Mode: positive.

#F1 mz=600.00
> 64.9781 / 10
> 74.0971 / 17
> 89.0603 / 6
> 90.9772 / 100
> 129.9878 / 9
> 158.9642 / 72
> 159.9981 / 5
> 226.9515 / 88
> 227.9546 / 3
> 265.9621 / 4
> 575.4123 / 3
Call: Likely inorganic or metal-containing ion. (p = 0.80). tR 12.6 min.

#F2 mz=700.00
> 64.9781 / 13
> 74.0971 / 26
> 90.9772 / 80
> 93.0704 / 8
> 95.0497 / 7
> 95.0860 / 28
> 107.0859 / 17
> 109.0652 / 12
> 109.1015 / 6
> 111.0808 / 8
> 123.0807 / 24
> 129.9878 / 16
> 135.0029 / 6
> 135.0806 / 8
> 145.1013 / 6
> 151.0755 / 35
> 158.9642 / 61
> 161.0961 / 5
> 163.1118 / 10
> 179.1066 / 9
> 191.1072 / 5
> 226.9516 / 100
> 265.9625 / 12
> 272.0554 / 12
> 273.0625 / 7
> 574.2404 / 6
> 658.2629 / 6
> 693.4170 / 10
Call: By mass alone: 163.1118 C11H15O+, 145.1013 C11H13+, 135.0806 C9H11O+, 123.0807 C8H11O+, 111.0808 C7H11O+, 109.1015 C8H13+, 109.0652 C7H9O+, 107.0859 C8H11+, 95.0860 C7H11+, 95.0497 C6H7O+, 93.0704 C7H9+, 74.0971 C4H12N+. Formula: undetermined. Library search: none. tR 12.6 min.

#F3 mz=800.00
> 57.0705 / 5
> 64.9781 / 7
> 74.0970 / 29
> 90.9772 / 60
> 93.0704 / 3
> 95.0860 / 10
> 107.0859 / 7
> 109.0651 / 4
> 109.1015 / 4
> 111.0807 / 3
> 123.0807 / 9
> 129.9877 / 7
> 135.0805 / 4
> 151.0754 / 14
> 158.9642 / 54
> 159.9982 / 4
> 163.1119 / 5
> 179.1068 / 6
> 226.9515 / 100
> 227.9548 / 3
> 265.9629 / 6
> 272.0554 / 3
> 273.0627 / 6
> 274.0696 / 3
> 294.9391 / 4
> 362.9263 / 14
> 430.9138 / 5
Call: By mass alone: 123.0807 C8H11O+, 107.0859 C8H11+, 95.0860 C7H11+, 74.0970 C4H12N+. Formula: undetermined. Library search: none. tR 12.6 min.

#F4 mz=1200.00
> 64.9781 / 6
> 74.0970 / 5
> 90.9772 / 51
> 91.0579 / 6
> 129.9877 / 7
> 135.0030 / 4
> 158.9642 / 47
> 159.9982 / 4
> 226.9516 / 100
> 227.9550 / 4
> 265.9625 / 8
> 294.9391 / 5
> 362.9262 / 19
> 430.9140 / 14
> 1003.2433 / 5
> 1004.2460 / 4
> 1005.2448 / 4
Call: Likely salt cluster ion: C28H39NO26F3Na13K+. (p = 0.54). tR 12.6 min.

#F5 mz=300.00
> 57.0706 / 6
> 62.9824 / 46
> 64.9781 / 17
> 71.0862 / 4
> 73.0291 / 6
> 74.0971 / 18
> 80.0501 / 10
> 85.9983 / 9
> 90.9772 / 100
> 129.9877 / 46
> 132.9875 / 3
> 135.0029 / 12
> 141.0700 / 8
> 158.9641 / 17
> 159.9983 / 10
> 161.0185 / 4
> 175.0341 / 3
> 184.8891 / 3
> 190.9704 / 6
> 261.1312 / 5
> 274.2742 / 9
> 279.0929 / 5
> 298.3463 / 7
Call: By mass alone: 80.0501 C5H6N+, 74.0971 C4H12N+, 73.0291 C3H5O2+. Formula: undetermined. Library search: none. tR 12.6 min.

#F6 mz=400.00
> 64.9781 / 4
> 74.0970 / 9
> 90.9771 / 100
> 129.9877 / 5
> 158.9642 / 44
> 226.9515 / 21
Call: Likely inorganic or metal-containing ion. (p = 0.80). tR 12.6 min.

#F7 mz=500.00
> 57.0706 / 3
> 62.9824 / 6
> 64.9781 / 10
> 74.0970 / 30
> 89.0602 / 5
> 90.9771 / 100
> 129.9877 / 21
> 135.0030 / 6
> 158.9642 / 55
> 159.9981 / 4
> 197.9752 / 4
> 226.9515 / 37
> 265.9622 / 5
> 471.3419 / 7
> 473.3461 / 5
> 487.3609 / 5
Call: By mass alone: 89.0602 C4H9O2+, 74.0970 C4H12N+. Formula: undetermined. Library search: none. tR 12.6 min.

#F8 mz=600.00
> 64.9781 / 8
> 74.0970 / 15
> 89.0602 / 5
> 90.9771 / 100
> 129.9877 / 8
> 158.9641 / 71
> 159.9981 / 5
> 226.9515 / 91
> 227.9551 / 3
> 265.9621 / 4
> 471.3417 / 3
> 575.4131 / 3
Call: Likely inorganic or metal-containing ion. (p = 0.80). tR 12.6 min.

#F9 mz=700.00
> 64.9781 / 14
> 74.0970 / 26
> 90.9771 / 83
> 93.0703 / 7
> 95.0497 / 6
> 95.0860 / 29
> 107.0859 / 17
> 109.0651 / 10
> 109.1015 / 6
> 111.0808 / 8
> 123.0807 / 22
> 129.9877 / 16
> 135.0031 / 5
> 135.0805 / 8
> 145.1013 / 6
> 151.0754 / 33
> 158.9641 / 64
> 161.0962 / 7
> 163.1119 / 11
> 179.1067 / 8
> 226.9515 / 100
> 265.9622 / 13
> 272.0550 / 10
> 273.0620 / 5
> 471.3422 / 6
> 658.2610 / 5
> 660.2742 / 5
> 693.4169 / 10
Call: By mass alone: 163.1119 C11H15O+, 145.1013 C11H13+, 135.0805 C9H11O+, 123.0807 C8H11O+, 111.0808 C7H11O+, 109.1015 C8H13+, 109.0651 C7H9O+, 107.0859 C8H11+, 95.0860 C7H11+, 95.0497 C6H7O+, 93.0703 C7H9+, 74.0970 C4H12N+. Formula: undetermined. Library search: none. tR 12.6 min.

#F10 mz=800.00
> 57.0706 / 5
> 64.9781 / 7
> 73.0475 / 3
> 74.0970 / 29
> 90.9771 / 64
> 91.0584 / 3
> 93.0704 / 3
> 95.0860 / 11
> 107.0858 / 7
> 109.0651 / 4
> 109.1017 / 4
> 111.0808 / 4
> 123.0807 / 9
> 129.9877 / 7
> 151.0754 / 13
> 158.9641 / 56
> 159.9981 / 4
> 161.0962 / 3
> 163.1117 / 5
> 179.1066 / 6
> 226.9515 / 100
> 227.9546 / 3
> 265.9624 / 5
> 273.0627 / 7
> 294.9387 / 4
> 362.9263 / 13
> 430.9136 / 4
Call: By mass alone: 123.0807 C8H11O+, 107.0858 C8H11+, 95.0860 C7H11+, 74.0970 C4H12N+. Formula: undetermined. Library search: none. tR 12.6 min.

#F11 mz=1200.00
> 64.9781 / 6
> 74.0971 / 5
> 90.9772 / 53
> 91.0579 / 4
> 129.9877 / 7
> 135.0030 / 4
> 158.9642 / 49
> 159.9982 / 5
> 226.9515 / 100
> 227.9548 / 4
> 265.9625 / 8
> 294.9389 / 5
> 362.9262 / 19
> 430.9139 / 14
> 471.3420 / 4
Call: Likely salt cluster ion: C28H39NO26F3Na13K+. (p = 0.54). tR 12.6 min.

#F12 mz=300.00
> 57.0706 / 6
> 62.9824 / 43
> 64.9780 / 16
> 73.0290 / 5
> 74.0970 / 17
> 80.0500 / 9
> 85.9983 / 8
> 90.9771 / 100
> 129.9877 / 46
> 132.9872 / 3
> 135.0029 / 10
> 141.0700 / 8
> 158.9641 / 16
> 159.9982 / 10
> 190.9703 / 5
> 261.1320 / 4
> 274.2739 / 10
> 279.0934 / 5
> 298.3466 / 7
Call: By mass alone: 80.0500 C5H6N+, 74.0970 C4H12N+, 73.0290 C3H5O2+. Formula: undetermined. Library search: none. tR 12.6 min.

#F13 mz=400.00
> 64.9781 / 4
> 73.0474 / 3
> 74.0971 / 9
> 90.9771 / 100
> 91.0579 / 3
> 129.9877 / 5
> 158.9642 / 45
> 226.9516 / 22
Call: Likely inorganic or metal-containing ion. (p = 0.80). tR 12.6 min.

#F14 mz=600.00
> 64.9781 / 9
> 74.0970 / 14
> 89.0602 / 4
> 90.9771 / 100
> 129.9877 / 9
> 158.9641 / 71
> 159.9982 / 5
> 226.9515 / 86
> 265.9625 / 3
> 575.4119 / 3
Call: Likely inorganic or metal-containing ion. (p = 0.80). tR 12.6 min.

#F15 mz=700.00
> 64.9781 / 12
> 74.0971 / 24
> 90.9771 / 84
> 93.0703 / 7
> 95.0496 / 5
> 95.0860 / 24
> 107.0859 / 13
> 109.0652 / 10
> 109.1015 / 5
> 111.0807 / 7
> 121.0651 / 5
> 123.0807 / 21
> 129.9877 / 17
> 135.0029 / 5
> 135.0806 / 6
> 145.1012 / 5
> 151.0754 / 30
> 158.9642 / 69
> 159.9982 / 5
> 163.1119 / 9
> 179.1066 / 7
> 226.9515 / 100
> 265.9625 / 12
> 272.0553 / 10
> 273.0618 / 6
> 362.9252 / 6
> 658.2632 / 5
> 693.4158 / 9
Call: By mass alone: 163.1119 C11H15O+, 145.1012 C11H13+, 135.0806 C9H11O+, 123.0807 C8H11O+, 111.0807 C7H11O+, 109.1015 C8H13+, 109.0652 C7H9O+, 107.0859 C8H11+, 95.0860 C7H11+, 95.0496 C6H7O+, 93.0703 C7H9+, 74.0971 C4H12N+. Formula: undetermined. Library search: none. tR 12.6 min.

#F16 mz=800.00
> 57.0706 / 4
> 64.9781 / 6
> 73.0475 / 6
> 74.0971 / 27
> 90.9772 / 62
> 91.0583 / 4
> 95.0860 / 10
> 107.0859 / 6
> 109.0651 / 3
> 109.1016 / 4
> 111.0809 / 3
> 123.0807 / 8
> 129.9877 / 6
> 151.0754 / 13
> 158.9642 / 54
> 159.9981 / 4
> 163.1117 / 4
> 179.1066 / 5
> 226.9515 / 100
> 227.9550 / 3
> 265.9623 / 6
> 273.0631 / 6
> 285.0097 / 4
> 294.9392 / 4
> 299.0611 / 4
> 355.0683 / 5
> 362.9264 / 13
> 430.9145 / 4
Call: By mass alone: 123.0807 C8H11O+, 107.0859 C8H11+, 95.0860 C7H11+, 74.0971 C4H12N+. Formula: undetermined. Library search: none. tR 12.6 min.

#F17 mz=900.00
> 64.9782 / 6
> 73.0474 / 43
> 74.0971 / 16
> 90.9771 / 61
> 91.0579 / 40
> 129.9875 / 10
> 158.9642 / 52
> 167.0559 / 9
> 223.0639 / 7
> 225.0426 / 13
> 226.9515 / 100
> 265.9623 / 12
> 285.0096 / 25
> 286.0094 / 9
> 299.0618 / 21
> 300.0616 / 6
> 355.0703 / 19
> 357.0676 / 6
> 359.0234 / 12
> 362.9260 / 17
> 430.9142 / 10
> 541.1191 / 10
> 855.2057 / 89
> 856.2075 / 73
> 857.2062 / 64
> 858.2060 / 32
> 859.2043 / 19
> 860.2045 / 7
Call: By mass alone: 74.0971 C4H12N+. Formula: undetermined. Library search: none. tR 12.6 min.

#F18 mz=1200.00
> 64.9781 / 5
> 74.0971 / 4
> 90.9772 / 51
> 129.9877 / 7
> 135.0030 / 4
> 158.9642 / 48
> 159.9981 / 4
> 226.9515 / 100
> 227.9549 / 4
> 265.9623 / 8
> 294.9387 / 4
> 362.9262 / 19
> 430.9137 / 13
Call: Likely salt cluster ion: C28H39NO26F3Na13K+. (p = 0.54). tR 12.6 min.

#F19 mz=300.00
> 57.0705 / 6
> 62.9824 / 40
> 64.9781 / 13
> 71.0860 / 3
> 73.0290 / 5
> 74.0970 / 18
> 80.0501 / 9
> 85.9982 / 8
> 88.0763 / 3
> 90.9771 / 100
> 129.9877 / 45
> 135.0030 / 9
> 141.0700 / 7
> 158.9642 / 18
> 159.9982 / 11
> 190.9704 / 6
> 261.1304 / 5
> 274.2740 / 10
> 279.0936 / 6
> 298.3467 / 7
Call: By mass alone: 80.0501 C5H6N+, 74.0970 C4H12N+, 73.0290 C3H5O2+. Formula: undetermined. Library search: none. tR 12.7 min.

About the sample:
MS platform: Q Exactive HF
Preparation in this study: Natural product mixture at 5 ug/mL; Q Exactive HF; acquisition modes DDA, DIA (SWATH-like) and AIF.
Material: mixture of natural product standards
Dose: 5 ug/mL
Run type: standard
Method: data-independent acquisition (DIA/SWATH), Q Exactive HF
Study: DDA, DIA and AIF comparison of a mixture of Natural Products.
Keywords: DDA MS/MS, DIA, AIF, Natural Products
